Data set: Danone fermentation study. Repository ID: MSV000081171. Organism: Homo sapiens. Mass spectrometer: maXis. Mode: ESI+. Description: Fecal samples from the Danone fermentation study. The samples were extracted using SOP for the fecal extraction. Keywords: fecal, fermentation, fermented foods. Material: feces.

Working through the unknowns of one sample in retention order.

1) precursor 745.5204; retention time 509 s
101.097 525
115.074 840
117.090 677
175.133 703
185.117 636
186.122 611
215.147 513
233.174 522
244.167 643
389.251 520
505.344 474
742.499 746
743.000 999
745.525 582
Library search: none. No formula scored well. Low-mass fragments fit 101.097 C6H13O+.

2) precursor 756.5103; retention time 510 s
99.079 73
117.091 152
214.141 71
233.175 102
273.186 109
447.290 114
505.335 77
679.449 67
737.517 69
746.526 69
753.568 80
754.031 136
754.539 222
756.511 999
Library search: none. No formula scored well. Low-mass fragments fit 117.091 C6H13O2+.

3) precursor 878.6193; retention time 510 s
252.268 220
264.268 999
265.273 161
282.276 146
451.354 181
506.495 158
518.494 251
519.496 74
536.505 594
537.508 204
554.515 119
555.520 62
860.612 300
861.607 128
A weak lead: Hex2Cer 34:1;O3, C46H87NO14, [M+H]+. Confidence 0.87.
Annotated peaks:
m/z 252.268 C17H34N+
m/z 264.268 C18H34N+
m/z 451.354 C31H47O2+
m/z 506.495 C33H64NO2+
m/z 518.494 C34H64NO2+
m/z 536.505 C34H66NO3+
m/z 554.515 C34H68NO4+
m/z 860.612 C46H86NO13+

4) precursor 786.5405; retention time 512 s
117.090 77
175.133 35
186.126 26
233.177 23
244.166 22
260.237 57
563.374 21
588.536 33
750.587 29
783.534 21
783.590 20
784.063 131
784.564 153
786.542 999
Best ion formula, uncertain: C46H77NO7P+. A better scan would help confirm this.

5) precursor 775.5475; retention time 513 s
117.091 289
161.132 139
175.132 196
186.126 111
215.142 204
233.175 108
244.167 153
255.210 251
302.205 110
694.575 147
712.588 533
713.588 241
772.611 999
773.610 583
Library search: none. No formula scored well. Low-mass fragments fit 161.132 C12H17+, 117.091 C6H13O2+.

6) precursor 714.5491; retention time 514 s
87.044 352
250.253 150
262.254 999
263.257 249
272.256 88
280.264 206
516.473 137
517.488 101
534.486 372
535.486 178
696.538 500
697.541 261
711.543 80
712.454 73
A weak lead: HexCer 34:2;O3, C40H75NO9, [M+H]+. Confidence 0.58.
Annotated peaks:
m/z 87.044 C4H7O2+
m/z 250.253 C17H32N+
m/z 262.254 C18H32N+
m/z 280.264 C18H34NO+
m/z 534.486 C34H64NO3+
m/z 696.538 C40H74NO8+

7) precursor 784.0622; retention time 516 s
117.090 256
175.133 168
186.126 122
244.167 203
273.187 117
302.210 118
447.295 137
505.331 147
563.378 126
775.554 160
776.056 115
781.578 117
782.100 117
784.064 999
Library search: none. No formula scored well.

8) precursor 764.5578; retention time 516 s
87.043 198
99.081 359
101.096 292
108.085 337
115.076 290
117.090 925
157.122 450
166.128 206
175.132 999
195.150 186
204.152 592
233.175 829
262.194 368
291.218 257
A weak lead: PC 36:4, C44H80NO8P, [M+H-H2O]+. A better scan would help confirm this. Confidence 0.67.
Annotated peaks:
m/z 87.043 C4H7O2+
m/z 99.081 C6H11O+
m/z 101.096 C6H13O+
m/z 117.090 C6H13O2+
m/z 157.122 C9H17O2+
m/z 175.132 C9H19O3+
m/z 233.175 C12H25O4+
m/z 291.218 C18H29NO2+•

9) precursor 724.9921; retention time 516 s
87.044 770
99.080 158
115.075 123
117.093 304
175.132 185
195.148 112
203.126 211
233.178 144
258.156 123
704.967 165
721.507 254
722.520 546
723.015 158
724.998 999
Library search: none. No formula scored well. Low-mass fragments fit 87.044 C4H7O2+.

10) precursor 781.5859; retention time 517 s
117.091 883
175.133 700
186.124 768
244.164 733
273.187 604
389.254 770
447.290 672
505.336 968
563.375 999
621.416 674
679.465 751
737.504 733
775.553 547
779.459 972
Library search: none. No formula scored well. Low-mass fragments fit 117.091 C6H13O2+.

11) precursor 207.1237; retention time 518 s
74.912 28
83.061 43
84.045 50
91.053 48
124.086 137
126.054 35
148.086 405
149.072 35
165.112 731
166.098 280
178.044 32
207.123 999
Composition C10H15N4O+; not identified further. A better scan would help confirm this.

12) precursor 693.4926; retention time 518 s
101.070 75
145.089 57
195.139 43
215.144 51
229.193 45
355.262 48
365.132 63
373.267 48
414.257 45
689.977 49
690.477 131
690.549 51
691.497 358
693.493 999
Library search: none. No formula scored well.

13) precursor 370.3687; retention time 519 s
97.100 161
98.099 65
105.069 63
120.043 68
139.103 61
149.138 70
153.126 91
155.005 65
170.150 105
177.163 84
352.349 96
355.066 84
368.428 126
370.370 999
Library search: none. No formula scored well. Low-mass fragments fit 105.069 C8H9+.

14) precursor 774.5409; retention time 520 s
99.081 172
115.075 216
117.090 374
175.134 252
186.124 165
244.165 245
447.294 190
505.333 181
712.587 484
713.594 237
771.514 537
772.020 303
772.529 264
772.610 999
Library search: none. No formula scored well. Low-mass fragments fit 99.081 C6H11O+.

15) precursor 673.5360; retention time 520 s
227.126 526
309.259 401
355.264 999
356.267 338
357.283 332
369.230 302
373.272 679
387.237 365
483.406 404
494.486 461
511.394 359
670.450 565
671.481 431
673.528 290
Composition C42H73O6+; not identified further. A better scan would help confirm this.
